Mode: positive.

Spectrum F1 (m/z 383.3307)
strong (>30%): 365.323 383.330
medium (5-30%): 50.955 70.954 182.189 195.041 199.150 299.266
The ion is C27H43O+. This scan alone may not settle the call. The spectrum may be mixed. Eluted at 329 s. Energy setting: 30.

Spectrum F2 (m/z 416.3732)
strong (>30%): 88.112 [C5H14N+] 102.127 [C6H16N+] 139.029 205.520
Best ion formula, uncertain: C24H50NO4+. This scan alone may not settle the call. Confidence 0.88. The spectrum may be mixed. Eluted at 331 s. Energy setting: 30.

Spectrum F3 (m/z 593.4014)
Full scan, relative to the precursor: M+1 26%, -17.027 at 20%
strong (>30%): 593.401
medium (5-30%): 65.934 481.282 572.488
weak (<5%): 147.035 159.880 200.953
The ion is C32H58NaO8+. This ion alone may not settle the call. Eluted at 330 s. Energy setting: 30.

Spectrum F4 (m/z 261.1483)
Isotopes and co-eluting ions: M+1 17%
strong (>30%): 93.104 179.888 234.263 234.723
The ion is C16H21O3+. This ion alone may not settle the call. Some main peaks are unassigned, so the spectrum may be mixed. Eluted at 329 s. Energy setting: 30.

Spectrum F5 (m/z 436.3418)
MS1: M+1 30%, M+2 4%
strong (>30%): 149.023 [C8H5O3+]
medium (5-30%): 57.070 [C4H9+] 71.085 [C5H11+] 167.034 [C8H7O4+]
weak (<5%): 113.132
C26H46NO4+; most likely C26H42O4 as [M+NH4]+. No structure assigned. Likely class: Benzene and substituted derivatives. Confidence 0.93. Eluted at 328 s. Energy setting: 30.
Candidates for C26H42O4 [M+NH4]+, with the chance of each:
Dinonyl phthalate, CCCCCCCCCOC(=O)c1ccccc1C(=O)OCCCCCCCCC: 0.11
Octyl decyl phthalate, CCCCCCCCCCOC(=O)c1ccccc1C(=O)OCCCCCCCC: 0.05
1-O-heptyl 2-O-undecyl benzene-1,2-dicarboxylate, CCCCCCCCCCCOC(=O)c1ccccc1C(=O)OCCCCCCC: 0.04
bis(2-ethylheptyl) benzene-1,2-dicarboxylate, CCCCCC(CC)COC(=O)c1ccccc1C(=O)OCC(CC)CCCCC: 0.03
other: 0.77

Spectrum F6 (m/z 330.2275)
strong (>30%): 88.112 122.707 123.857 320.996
Best ion formula, uncertain: C17H32NO5+. Some main peaks are unassigned, so the spectrum may be mixed. The spectrum may be mixed. Eluted at 332 s. Energy setting: 30.

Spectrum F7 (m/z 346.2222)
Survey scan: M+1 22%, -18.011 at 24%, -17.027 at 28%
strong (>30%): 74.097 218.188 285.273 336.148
Best ion formula, uncertain: C17H32NO6+. This scan alone may not settle the call. Some main peaks are unassigned, so the spectrum may be mixed. Eluted at 328 s. Energy setting: 30.

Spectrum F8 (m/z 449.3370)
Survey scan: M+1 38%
strong (>30%): 59.060 [C2H7N2+]
medium (5-30%): 54.563 62.516 63.052 63.229 66.222 93.448 106.441 149.565 359.177
Best ion formula, uncertain: C26H45N2O4+. This scan alone may not settle the call. Confidence 0.86. Eluted at 330 s. Energy setting: 30.

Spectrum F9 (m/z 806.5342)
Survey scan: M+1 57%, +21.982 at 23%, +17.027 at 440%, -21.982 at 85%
strong (>30%): 184.073 [C5H15NO4P+]
weak (<5%): 86.096 185.077 623.466 806.541
Best ion formula, uncertain: C45H77NO9P+. Confidence 0.64. Eluted at 330 s. Energy setting: 30.

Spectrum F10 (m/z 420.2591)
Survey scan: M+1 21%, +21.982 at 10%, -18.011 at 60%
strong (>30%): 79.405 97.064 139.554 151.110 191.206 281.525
The ion is C20H38NO8+. This scan alone may not settle the call. Some main peaks are unassigned, so the spectrum may be mixed. Eluted at 331 s. Energy setting: 30.

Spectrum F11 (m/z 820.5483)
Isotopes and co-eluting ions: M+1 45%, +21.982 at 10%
strong (>30%): 184.073 [C5H15NO4P+]
weak (<5%): 86.096 637.422 820.545 [C46H79NO9P+ precursor]
Probably PC 38:7;O, C46H78NO9P, as [M+H]+. Confidence 0.89. Eluted at 331 s. Energy setting: 30.

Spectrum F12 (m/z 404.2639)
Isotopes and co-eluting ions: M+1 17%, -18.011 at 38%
strong (>30%): 84.225 88.112 [C5H14N+] 97.064 [C6H9O+] 286.922 296.416
Best ion formula, uncertain: C20H38NO7+. This scan alone may not settle the call. Confidence 0.78. Eluted at 330 s. Energy setting: 30.

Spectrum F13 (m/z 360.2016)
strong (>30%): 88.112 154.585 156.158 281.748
Best ion formula, uncertain: C17H30NO7+. This ion alone may not settle the call. Some main peaks are unassigned, so the spectrum may be mixed. The spectrum may be mixed. Eluted at 329 s. Energy setting: 30.

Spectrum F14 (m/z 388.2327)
strong (>30%): 88.112 [C5H14N+]
medium (5-30%): 95.294 106.178 129.054 [C6H9O3+] 173.305
Best ion formula, uncertain: C19H34NO7+. This scan alone may not settle the call. Confidence 0.75. The spectrum may be mixed. Eluted at 328 s. Energy setting: 30.

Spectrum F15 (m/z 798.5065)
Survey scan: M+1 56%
strong (>30%): 184.073 [C5H15NO4P+]
weak (<5%): 86.096 [C5H12N+] 124.999
Best ion formula, uncertain: C46H73NO8P+. Confidence 0.61. Eluted at 331 s. Energy setting: 30.

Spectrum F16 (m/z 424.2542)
strong (>30%): 89.060 [C4H9O2+] 190.692
Best ion formula, uncertain: C19H38NO9+. This ion alone may not settle the call. Confidence 0.81. The spectrum may be mixed. Eluted at 329 s. Energy setting: 30.

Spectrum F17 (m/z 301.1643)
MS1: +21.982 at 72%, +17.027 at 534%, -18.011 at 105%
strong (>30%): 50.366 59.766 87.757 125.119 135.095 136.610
The ion is C15H25O6+. This ion alone may not settle the call. Some main peaks are unassigned, so the spectrum may be mixed. Eluted at 329 s. Energy setting: 30.

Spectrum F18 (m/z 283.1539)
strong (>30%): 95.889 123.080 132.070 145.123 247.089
Best ion formula, uncertain: C15H23O5+. This ion alone may not settle the call. The spectrum may be mixed. Eluted at 332 s. Energy setting: 30.

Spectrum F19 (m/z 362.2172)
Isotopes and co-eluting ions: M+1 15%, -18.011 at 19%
strong (>30%): 85.871 97.064 [C6H9O+] 99.044 [C5H7O2+] 121.388 291.376
Best ion formula, uncertain: C17H32NO7+. Confidence 0.86. Eluted at 328 s. Energy setting: 30.
Candidates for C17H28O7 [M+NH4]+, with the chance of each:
[6-oxo-6-(2-prop-2-enoyloxyethoxy)hexyl] 6-hydroxyhexanoate, C=CC(=O)OCCOC(=O)CCCCCOC(=O)CCCCCO: 0.29
other: 0.71

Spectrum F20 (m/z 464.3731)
strong (>30%): 74.096 [C4H12N+]
medium (5-30%): 60.940 74.909 88.112 [C5H14N+] 97.065 [C6H9O+] 326.800
Best ion formula, uncertain: C28H50NO4+. Confidence 0.73. The spectrum may be mixed. Eluted at 332 s. Energy setting: 30.

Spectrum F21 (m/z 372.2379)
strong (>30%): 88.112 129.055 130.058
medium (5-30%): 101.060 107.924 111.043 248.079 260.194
Low-mass fragments fit 129.055 C6H9O3+, 101.060 C5H9O2+, 88.112 C5H14N+. The spectrum may be mixed. Eluted at 331 s. Energy setting: 30.

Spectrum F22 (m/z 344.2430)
strong (>30%): 79.259 85.961 88.112 [C5H14N+]
Best ion formula, uncertain: C18H34NO5+. This scan alone may not settle the call. Confidence 0.85. The spectrum may be mixed. Eluted at 328 s. Energy setting: 30.

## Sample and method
Organism or sample type: Caenorhabditis elegans
Mass spectrometer: Thermo Orbitrap ID-X Tribrid
Study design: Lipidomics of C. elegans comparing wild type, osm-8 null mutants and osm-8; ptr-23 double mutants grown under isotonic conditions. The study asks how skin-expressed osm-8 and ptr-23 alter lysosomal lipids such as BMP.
Method: positive mode lipidomics, C18
Time: day 1 adult
Genotype: wild type
Material: whole worms (day 1 adults)
Medium: NGM plates with OP50, 51 mM NaCl
Project: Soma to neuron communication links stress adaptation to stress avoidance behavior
